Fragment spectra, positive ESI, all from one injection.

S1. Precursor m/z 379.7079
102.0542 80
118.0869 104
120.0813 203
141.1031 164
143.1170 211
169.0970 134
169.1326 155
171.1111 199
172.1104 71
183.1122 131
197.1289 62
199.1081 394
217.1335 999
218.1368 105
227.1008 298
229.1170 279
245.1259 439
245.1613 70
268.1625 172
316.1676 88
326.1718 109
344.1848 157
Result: Low-mass fragments fit 141.1031 C7H13N2O+, 120.0813 C8H10N+, 118.0869 C5H12NO2+, 102.0542 C4H8NO2+. No formula scored well. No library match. Retention time: 4.4 min.

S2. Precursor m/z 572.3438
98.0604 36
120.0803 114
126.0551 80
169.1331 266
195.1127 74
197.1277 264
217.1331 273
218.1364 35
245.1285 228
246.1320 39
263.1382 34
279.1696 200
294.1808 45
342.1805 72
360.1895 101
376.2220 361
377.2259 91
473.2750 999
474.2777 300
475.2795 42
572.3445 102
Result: [M+H]+ of C30H45N5O6; a weak lead is CC(C)CC(NC(=O)C(Cc1ccccc1)NC(=O)C1CCCN1C(=O)C1CCCN1C(=O)C(N)C(C)C)C(=O)O or something close to it. Likely class: Polypeptides. Retention time: 4.6 min.
Peak formulas, by exact mass: 120.0803 C8H10N+; 126.0551 C6H8NO2+; 169.1331 C9H17N2O+; 195.1127 C10H15N2O2+; 197.1277 C10H17N2O2+; 217.1331 C13H17N2O+; 245.1285 C14H17N2O2+; 279.1696 C15H23N2O3+; 294.1808 C15H24N3O3+; 342.1805 C19H24N3O3+; 376.2220 C20H30N3O4+ (C10H16N2O2 lost); 473.2750 C25H37N4O5+ (C5H9NO lost); 572.3445 precursor
Structure candidates for C30H45N5O6 [M+H]+, most likely first: 0.55 CC(C)CC(NC(=O)C(Cc1ccccc1)NC(=O)C1CCCN1C(=O)C1CCCN1C(=O)C(N)C(C)C)C(=O)O; 0.05 CCC(C)C(NC(=O)C(Cc1ccccc1)NC(=O)C1CCCN1C(=O)C1CCCN1C(=O)C(N)C(C)C)C(=O)O (in silico); 0.40 not listed

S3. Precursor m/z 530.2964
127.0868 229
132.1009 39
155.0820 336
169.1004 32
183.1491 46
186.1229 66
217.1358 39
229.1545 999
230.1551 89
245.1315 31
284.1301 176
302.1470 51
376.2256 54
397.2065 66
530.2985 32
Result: [M+H]+ of C27H39N5O6; a weak lead is CCC(C)C(NC(=O)C1CCCN1C(=O)C(Cc1ccccc1)NC(=O)C1CCCN1C(=O)CN)C(=O)O or something close to it. Likely class: Polypeptides. Retention time: 4.5 min.
Peak formulas, by exact mass: 127.0868 C6H11N2O+; 155.0820 C7H11N2O2+; 183.1491 C10H19N2O+; 186.1229 C8H16N3O2+; 229.1545 C11H21N2O3+; 376.2256 C25H30NO2+ (C2H10N4O4 lost); 397.2065 C18H29N4O6+ (C9H11N lost); 530.2985 precursor
Structure candidates for C27H39N5O6 [M+H]+, most likely first: 0.29 CCC(C)C(NC(=O)C1CCCN1C(=O)C(Cc1ccccc1)NC(=O)C1CCCN1C(=O)CN)C(=O)O; 0.17 CC(C)CC(NC(=O)C1CCCN1C(=O)C(Cc1ccccc1)NC(=O)C1CCCN1C(=O)CN)C(=O)O; 0.54 not listed

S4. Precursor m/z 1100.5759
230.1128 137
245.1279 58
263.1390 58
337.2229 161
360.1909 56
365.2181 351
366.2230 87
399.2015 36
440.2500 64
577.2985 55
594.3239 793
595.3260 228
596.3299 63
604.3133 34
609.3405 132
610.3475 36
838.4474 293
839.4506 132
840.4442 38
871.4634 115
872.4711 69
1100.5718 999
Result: The ion is C55H78N11O13+. Retention time: 4.7 min.
Peak formulas, by exact mass: 245.1279 C14H17N2O2+; 263.1390 C14H19N2O3+; 1100.5718 precursor

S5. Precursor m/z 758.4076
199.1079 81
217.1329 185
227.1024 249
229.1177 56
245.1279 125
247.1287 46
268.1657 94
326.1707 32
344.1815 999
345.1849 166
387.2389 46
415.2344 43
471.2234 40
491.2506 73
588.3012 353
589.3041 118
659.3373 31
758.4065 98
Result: Likely formula C37H55N7O10 ([M+H]+, ion C37H56N7O10+). Likely class: Carboxylic acids and derivatives. Retention time: 4.4 min.
Peak formulas, by exact mass: 199.1079 C9H15N2O3+; 217.1329 C13H17N2O+; 245.1279 C14H17N2O2+; 268.1657 C13H22N3O3+; 758.4065 precursor
Structure candidates for C37H55N7O10 [M+H]+, most likely first: 0.22 CC(NC(=O)C(N)C(C)C)C(=O)N1CCCC1C(=O)NC(Cc1ccccc1)C(=O)N1CCCC1C(=O)NC(CCC(=O)O)C(=O)NC(C(=O)O)C(C)C (in silico); 0.78 not listed

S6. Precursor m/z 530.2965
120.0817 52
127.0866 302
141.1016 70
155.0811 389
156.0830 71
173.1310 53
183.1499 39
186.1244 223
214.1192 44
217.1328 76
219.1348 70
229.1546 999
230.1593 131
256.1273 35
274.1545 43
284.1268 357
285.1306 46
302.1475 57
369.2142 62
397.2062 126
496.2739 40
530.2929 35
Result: [M+H]+ of C27H39N5O6; a weak lead is CCC(C)C(NC(=O)C1CCCN1C(=O)C(Cc1ccccc1)NC(=O)C1CCCN1C(=O)CN)C(=O)O or something close to it. Likely class: Polypeptides. Retention time: 4.5 min.
Peak formulas, by exact mass: 120.0817 C8H10N+; 127.0866 C6H11N2O+; 141.1016 C7H13N2O+; 155.0811 C7H11N2O2+; 173.1310 C13H17+; 217.1328 C13H17N2O+; 219.1348 C9H19N2O4+; 229.1546 C11H21N2O3+; 274.1545 C15H20N3O2+; 284.1268 C17H18NO3+; 397.2062 C18H29N4O6+ (C9H11N lost); 530.2929 precursor
Structure candidates for C27H39N5O6 [M+H]+, most likely first: 0.29 CCC(C)C(NC(=O)C1CCCN1C(=O)C(Cc1ccccc1)NC(=O)C1CCCN1C(=O)CN)C(=O)O; 0.17 CC(C)CC(NC(=O)C1CCCN1C(=O)C(Cc1ccccc1)NC(=O)C1CCCN1C(=O)CN)C(=O)O; 0.54 not listed

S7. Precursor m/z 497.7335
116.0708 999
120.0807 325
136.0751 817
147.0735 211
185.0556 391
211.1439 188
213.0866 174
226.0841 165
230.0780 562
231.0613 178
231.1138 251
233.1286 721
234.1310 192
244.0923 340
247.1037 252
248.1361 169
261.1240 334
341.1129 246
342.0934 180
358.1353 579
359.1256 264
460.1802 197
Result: Low-mass fragments fit 120.0807 C8H10N+, 116.0708 C5H10NO2+. No formula scored well. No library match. Retention time: 4.6 min.

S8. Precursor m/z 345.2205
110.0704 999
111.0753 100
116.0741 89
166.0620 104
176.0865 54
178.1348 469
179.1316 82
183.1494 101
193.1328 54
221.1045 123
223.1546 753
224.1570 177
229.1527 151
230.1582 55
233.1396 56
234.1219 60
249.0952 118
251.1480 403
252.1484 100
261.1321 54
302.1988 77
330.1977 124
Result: Likely magnesium adduct ion: MgC13H34N2O5Na+. Retention time: 4.4 min.

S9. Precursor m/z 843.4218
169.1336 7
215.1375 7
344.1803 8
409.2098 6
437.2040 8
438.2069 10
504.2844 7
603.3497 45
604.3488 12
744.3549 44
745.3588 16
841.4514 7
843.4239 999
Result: Likely formula C38H60N8O12 ([M+Na]+, ion C38H60N8NaO12+). This ion alone may not settle the call. Retention time: 4.4 min.
Peak formulas, by exact mass: 169.1336 C9H17N2O+; 843.4239 precursor

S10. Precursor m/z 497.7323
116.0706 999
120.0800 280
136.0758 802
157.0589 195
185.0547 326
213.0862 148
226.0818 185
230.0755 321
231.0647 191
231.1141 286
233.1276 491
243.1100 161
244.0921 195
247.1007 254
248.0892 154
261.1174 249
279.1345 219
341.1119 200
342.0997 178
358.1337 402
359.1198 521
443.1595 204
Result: Low-mass fragments fit 116.0706 C5H10NO2+. No formula scored well. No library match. Retention time: 4.6 min.

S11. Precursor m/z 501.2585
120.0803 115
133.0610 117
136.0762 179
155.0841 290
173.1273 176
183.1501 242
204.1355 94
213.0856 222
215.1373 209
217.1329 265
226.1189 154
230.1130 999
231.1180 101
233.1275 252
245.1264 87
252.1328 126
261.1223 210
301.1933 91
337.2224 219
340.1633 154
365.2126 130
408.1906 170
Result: Low-mass fragments fit 136.0762 C8H10NO+, 120.0803 C8H10N+. Ranked ion formulas (unconfirmed): C27H37N2O7+, score 0.09. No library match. Retention time: 4.5 min.

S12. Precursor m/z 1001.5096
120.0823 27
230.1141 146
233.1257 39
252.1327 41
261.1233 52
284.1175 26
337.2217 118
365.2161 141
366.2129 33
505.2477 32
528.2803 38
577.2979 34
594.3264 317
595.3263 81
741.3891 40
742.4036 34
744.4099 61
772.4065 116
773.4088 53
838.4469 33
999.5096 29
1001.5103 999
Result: [M+H]+ of C50H68N10O12; a weak lead is CCC(C)C(NC(=O)C1CCCN1C(=O)CNC(=O)C1CCCN1C(=O)C(Cc1ccccc1)NC(=O)C1CCCN1C(=O)C(N)Cc1ccc(O)cc1)C(=O)N1CCCC1C(=O)NC(CC(N)=O)C(=O)O or something close to it. Likely class: Carboxylic acids and derivatives. Retention time: 4.6 min.
Peak formulas, by exact mass: 261.1233 C14H17N2O3+; 1001.5103 precursor
Structure candidates for C50H68N10O12 [M+H]+, most likely first: 0.38 CCC(C)C(NC(=O)C1CCCN1C(=O)CNC(=O)C1CCCN1C(=O)C(Cc1ccccc1)NC(=O)C1CCCN1C(=O)C(N)Cc1ccc(O)cc1)C(=O)N1CCCC1C(=O)NC(CC(N)=O)C(=O)O; 0.62 not listed

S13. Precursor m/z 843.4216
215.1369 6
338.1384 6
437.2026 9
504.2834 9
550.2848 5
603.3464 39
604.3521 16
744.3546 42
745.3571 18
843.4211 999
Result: Likely formula C38H60N8O12 ([M+Na]+, ion C38H60N8NaO12+). This ion alone may not settle the call. Retention time: 4.4 min.

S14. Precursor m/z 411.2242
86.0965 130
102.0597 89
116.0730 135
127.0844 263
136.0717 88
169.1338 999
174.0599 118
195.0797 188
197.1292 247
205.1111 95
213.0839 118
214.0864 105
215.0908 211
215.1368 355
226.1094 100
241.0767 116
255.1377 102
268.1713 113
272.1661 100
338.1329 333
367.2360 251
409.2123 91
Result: Precursor loses CO2 to 367.2360. Low-mass fragments fit 86.0965 C5H12N+. No formula scored well. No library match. Retention time: 4.5 min.

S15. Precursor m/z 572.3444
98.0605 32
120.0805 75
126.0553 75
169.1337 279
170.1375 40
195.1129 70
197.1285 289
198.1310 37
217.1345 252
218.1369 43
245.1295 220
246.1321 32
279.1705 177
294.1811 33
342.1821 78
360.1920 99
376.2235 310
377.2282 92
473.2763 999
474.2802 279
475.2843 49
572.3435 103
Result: [M+H]+ of C30H45N5O6; a weak lead is CC(C)CC(NC(=O)C(Cc1ccccc1)NC(=O)C1CCCN1C(=O)C1CCCN1C(=O)C(N)C(C)C)C(=O)O or something close to it. Likely class: Polypeptides. Retention time: 4.6 min.
Peak formulas, by exact mass: 120.0805 C8H10N+; 126.0553 C6H8NO2+; 169.1337 C9H17N2O+; 195.1129 C10H15N2O2+; 197.1285 C10H17N2O2+; 217.1345 C13H17N2O+; 245.1295 C14H17N2O2+; 279.1705 C15H23N2O3+; 342.1821 C19H24N3O3+; 360.1920 C19H26N3O4+; 473.2763 C25H37N4O5+ (C5H9NO lost); 572.3435 precursor
Structure candidates for C30H45N5O6 [M+H]+, most likely first: 0.55 CC(C)CC(NC(=O)C(Cc1ccccc1)NC(=O)C1CCCN1C(=O)C1CCCN1C(=O)C(N)C(C)C)C(=O)O; 0.05 CCC(C)C(NC(=O)C(Cc1ccccc1)NC(=O)C1CCCN1C(=O)C1CCCN1C(=O)C(N)C(C)C)C(=O)O (in silico); 0.40 not listed

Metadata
Organism: Staphylococcus aureus
MS platform: impact
Study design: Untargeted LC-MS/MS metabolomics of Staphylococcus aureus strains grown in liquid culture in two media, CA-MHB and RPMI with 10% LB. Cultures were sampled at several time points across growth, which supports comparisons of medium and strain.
Medium: RPMI + 10% LB
Time: 4.0 h
Method: positive polarity, MS2
Strain: TCH1516
Project: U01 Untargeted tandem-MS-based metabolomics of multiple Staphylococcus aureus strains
